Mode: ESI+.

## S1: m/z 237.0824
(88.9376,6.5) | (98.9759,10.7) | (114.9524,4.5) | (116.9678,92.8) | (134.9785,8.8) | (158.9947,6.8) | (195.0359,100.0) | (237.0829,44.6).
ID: Reads as calcium adduct ion (CaC8H21O3S+). Observed at 1.2 min.

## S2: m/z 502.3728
(89.0594,5.0) | (104.1072,10.5) | (121.0652,4.8) (C8H9O+) | (133.0856,9.8) | (161.0173,6.6) | (165.0906,8.0) (C10H13O2+) | (177.1118,4.3) | (247.2058,9.5) (C17H27O+) | (291.2320,13.7) | (313.2758,13.0) (C19H37O3+ (loss of C8H15NO4)) | (359.2074,34.9) (C18H31O7+ (loss of C9H21N)) | (361.2748,17.3) | (399.2477,12.7) | (443.2751,100.0) | (484.2827,6.6) | (485.3483,92.5) (C27H49O7+ (loss of NH3)) | (500.7650,6.2).
ID: Tentative composition C27H52NO7+. Observed at 1.6 min.
Possible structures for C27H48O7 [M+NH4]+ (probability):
  CCCCCCCCCc1ccc(OCCOCCOCCOCCOCCOCCO)cc1 0.38
  not listed 0.62

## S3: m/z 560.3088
(86.0960,1.0) (C5H12N+) | (104.1082,2.5) (C5H14NO+) | (162.9565,2.5) (C2H5KO4P+) | (184.0754,1.8) (C12H10NO+) | (282.2567,1.0) | (318.2757,1.1) | (501.2406,23.4) (C23H43KO7P+ (loss of C3H9N)) | (507.4504,1.2) | (518.3278,1.2) | (543.3676,1.5) | (543.3904,2.9) | (543.4310,1.0) | (558.5195,1.4) | (560.3099,100.0) (C26H52KNO7P+ (precursor)).
ID: A weak lead: LPC 18:1, C26H52NO7P, [M+K]+. This scan alone may not settle the call. Observed at 1.8 min.

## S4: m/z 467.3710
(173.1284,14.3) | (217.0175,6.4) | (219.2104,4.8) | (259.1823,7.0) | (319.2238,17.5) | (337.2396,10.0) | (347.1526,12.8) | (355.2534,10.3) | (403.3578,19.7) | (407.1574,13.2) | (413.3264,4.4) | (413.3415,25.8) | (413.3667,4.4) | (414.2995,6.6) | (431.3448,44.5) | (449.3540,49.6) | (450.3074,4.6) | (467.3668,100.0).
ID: Precursor loses 3 H2O to 413.3415, CH2O2 + H2O to 403.3578. Observed at 1.2 min.

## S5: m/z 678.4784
(89.0600,1.1) (C4H9O2+) | (133.0885,1.2) | (177.1105,1.4) | (209.1201,0.8) | (247.2081,1.5) | (255.1620,0.8) | (291.2339,4.4) (C19H31O2+) | (309.1895,1.1) | (335.2599,1.1) (C21H35O3+) | (535.3036,1.1) | (558.2935,1.0) | (559.1871,0.7) | (617.1775,0.7) | (618.1710,1.4) | (618.3051,12.4) | (619.3163,2.3) | (661.4557,14.7) (C35H65O11+ (loss of NH3)) | (678.4779,100.0) (C35H68NO11+ (precursor)).
ID: [M+NH4]+ of C35H64O11; a weak lead is CCCCCCCCCc1ccc(OCCOCCOCCOCCOCCOCCOCCOCCOCCOCCO)cc1 or something close to it. Observed at 1.4 min.
Possible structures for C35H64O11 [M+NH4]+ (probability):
  CCCCCCCCCc1ccc(OCCOCCOCCOCCOCCOCCOCCOCCOCCOCCO)cc1 0.39
  CCCCCCC(C)(C)c1ccc(OCCOCCOCCOCCOCCOCCOCCOCCOCCOCCO)cc1 0.07
  CC(C)CCCCCCc1ccc(OCCOCCOCCOCCOCCOCCOCCOCCOCCOCCO)cc1 0.06
  CC(C)C(C)CC(C)(C)c1ccc(OCCOCCOCCOCCOCCOCCOCCOCCOCCOCCO)cc1 0.05
  CCC(C)CCC(CC)c1ccc(OCCOCCOCCOCCOCCOCCOCCOCCOCCOCCO)cc1 0.05
  not listed 0.38

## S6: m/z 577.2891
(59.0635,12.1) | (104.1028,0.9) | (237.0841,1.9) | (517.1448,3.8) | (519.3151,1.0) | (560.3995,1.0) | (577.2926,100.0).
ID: Tentative composition C29H47NaO8P+. Another ion of the same compound would help confirm this. Observed at 1.2 min.

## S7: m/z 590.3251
(104.1068,4.4) (C5H14NO+) | (531.2484,57.2) (C27H41NaO7P+ (loss of C3H9N)) | (545.3383,3.4) | (573.4044,2.9) | (590.3218,100.0) (C30H50NNaO7P+ (precursor)).
ID: Probably LPC 22:6, C30H50NO7P, as [M+Na]+. Observed at 1.3 min.

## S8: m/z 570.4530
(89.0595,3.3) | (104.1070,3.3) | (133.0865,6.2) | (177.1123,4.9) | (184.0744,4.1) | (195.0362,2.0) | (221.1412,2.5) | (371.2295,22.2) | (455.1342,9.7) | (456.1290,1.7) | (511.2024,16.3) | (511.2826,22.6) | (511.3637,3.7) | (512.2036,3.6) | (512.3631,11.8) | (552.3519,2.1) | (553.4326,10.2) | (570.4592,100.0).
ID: Likely formula C29H60O9 ([M+NH4]+, ion C29H64NO9+). Observed at 2.2 min.

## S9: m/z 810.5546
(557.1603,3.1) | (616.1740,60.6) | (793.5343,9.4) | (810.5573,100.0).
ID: Likely formula C41H76O14 ([M+NH4]+, ion C41H80NO14+). Observed at 1.3 min.

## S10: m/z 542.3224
(86.0988,1.1) | (104.1064,2.5) (C5H14NO+) | (146.9797,2.4) | (184.0741,13.2) | (274.2809,0.6) | (337.2719,4.6) (C19H38NaO3+) | (359.2491,0.7) | (483.2532,10.8) | (524.3028,4.5) | (524.3303,1.5) | (542.3221,100.0) (C26H50NNaO7P+ (precursor)).
ID: Tentative composition C26H50NNaO7P+. Class: Glycerophospholipids. Observed at 1.2 min.

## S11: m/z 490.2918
(104.1068,8.3) (C5H14NO+) | (184.0759,5.3) (C12H10NO+) | (195.0354,6.0) | (285.2447,7.0) (C17H33O3+) | (296.2518,8.5) | (431.2155,60.9) (C19H37NaO7P+ (loss of C3H9N)) | (473.3291,5.9) | (490.2901,100.0) (C22H46NNaO7P+ (precursor)).
ID: A weak lead: LPC 14:0, C22H46NO7P, [M+Na]+. Observed at 1.2 min.

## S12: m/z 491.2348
(117.0090,4.2) | (165.0308,12.4) (C5H10O4P+) | (183.0434,16.7) | (229.0024,47.7) (C5H11O6P2+) | (379.1093,15.5) (C15H25O7P2+ (loss of C8H16)) | (435.1710,100.0) (C19H33O7P2+ (loss of C4H8)) | (491.2315,26.7) (C23H41O7P2+ (precursor)).
ID: Tentative composition C23H41O7P2+. Class: Benzene and substituted derivatives. Observed at 1.9 min.

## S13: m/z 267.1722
(80.9748,7.6) (H2O3P+ (loss of C12H26O)) | (98.9850,100.0) (H4O4P+ (loss of C12H24)) | (155.0461,16.5) | (211.1080,20.1) | (267.1717,26.7) (C12H28O4P+ (precursor)).
ID: Likely Tributyl phosphate, CCCCOP(=O)(OCCCC)OCCCC (C12H27O4P, [M+H]+). Class: Organic phosphoric acids and derivatives. This scan alone may not settle the call. Observed at 1.2 min.
Possible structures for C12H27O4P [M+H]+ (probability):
  Tributyl phosphate, CCCCOP(=O)(OCCCC)OCCCC 0.70
  Triisobutyl phosphate, CC(C)COP(=O)(OCC(C)C)OCC(C)C 0.05
  not listed 0.25

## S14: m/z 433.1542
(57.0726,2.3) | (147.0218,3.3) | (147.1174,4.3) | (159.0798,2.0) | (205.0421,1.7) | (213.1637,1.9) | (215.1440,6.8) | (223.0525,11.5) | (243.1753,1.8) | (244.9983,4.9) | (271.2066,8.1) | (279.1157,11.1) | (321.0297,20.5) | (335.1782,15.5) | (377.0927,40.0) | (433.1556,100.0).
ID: Formula candidates: C24H27NaO4P+ (94% of fragment height). Precursor loses C4H8 to 377.0927, H3PO4 to 335.1782. Small ions: 147.1174 C11H15+. Observed at 2.2 min.

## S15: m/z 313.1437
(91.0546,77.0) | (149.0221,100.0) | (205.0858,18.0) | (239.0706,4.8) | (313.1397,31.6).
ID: The ion is C19H21O4+. Observed at 1.1 min.

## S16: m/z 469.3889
(133.1021,4.8) (C10H13+) | (147.1169,5.1) (C11H15+) | (161.1373,4.8) | (279.2401,6.4) | (291.2284,16.1) | (303.2619,6.6) | (309.2533,5.4) | (331.3413,4.8) | (349.1706,22.8) | (349.3388,10.1) | (367.3648,7.3) | (397.3480,19.1) (C28H45O+ (loss of H8O4)) | (405.3745,7.7) (C27H49O2+ (loss of CH2O2 + H2O)) | (409.1997,6.2) | (415.3572,78.1) (C28H47O2+ (loss of 3 H2O)) | (433.3673,88.4) (C28H49O3+ (loss of 2 H2O)) | (451.3809,15.2) (C28H51O4+ (loss of H2O)) | (469.3916,100.0) (C28H53O5+ (precursor)).
ID: Likely formula C28H52O5 ([M+H]+, ion C28H53O5+). Observed at 1.6 min.

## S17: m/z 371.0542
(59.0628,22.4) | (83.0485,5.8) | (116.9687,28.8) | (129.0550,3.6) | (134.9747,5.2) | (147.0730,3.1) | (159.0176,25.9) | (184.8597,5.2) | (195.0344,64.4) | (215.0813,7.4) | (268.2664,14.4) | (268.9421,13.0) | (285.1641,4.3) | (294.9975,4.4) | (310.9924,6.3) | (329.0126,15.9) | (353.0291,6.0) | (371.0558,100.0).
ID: Reads as metal adduct ion. This scan alone may not settle the call. Observed at 1.3 min.

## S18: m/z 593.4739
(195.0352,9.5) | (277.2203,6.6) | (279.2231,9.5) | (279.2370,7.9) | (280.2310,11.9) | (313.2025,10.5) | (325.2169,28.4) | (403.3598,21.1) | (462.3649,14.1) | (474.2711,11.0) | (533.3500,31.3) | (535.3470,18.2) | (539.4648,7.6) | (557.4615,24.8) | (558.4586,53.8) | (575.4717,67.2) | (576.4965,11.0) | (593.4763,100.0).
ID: The ion is C36H65O6+. This scan alone may not settle the call. Observed at 2.0 min.

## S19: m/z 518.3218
(146.9820,8.2) (C2H5NaO4P+) | (313.2752,13.9) (C19H37O3+) | (459.2495,34.9) (C21H41NaO7P+ (loss of C3H9N)) | (518.3220,100.0) (C24H50NNaO7P+ (precursor)).
ID: A weak lead: LPC 16:0, C24H50NO7P, [M+Na]+. Observed at 1.6 min.

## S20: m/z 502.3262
(104.1085,2.7) | (339.2925,2.7) (C21H39O3+ (loss of C3H11NNaO3P)) | (441.2374,3.5) | (443.2531,35.2) (C21H41NaO6P+ (loss of C3H9N)) | (459.2512,17.7) | (502.3271,100.0) (C24H50NNaO6P+ (precursor)).
ID: Probably LPC O-16:1, C24H50NO6P, as [M+Na]+. Observed at 2.0 min.

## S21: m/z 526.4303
(89.0590,6.6) | (133.0836,7.3) | (133.0899,3.6) | (177.1100,8.2) | (184.0757,4.4) | (195.1193,1.4) | (221.1380,1.5) | (239.1538,6.8) (C13H21NO3+•) | (249.1848,4.2) (C16H25O2+) | (283.1786,1.3) | (327.2032,25.6) (C14H31O8+ (loss of C13H29N)) | (453.1719,4.7) | (466.2005,2.2) | (468.3131,18.2) | (491.3790,4.5) | (509.3769,7.5) | (509.4072,10.8) (C27H57O8+ (loss of NH3)) | (526.4301,100.0) (C27H60NO8+ (precursor)).
ID: Tentative composition C27H60NO8+. Observed at 1.1 min.

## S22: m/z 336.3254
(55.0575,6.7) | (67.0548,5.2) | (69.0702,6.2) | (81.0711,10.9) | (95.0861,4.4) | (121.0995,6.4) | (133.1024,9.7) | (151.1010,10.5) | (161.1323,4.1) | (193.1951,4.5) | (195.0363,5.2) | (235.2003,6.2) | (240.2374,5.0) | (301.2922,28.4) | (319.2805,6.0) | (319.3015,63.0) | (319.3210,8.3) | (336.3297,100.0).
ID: Small ions: 133.1024 C10H13+, 95.0861 C7H11+, 81.0711 C6H9+, 69.0702 C5H9+, 67.0548 C5H7+. Observed at 2.0 min.

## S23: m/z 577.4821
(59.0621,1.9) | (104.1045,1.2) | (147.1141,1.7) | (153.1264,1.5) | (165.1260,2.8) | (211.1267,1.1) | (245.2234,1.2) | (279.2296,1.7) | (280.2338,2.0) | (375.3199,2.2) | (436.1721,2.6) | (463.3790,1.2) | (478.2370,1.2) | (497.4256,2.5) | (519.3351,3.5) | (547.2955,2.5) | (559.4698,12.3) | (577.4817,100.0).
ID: Tentative composition C36H65O5+. This scan alone may not settle the call. Observed at 1.8 min.

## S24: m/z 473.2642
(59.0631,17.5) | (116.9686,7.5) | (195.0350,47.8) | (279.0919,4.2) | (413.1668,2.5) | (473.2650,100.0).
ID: Tentative composition C22H43NaO7P+. Another ion of the same compound would help confirm this. Observed at 1.1 min.

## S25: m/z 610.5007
(184.0715,4.4) | (277.2209,9.6) | (279.2332,8.9) (C18H31O2+) | (355.0680,8.2) | (389.3473,7.9) | (416.2126,5.7) | (431.3419,4.6) | (461.3581,4.4) | (463.3357,5.9) | (496.3388,5.7) | (497.3508,4.4) | (521.4405,5.0) | (539.4403,14.4) | (557.4570,47.9) (C36H61O4+ (loss of 2 H2O + NH3)) | (574.4566,4.4) | (575.4689,100.0) (C36H63O5+ (loss of H2O + NH3)) | (593.4800,61.5) (C36H65O6+ (loss of NH3)) | (610.5040,26.0) (C36H68NO6+ (precursor)).
ID: Likely formula C36H64O6 ([M+NH4]+, ion C36H68NO6+). This scan alone may not settle the call. Observed at 1.8 min.

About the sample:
Sample origin: Homo sapiens
Method: positive mode QTOF
Material: fasted plasma
Clinical group: bipolar disorder (type I)
Project: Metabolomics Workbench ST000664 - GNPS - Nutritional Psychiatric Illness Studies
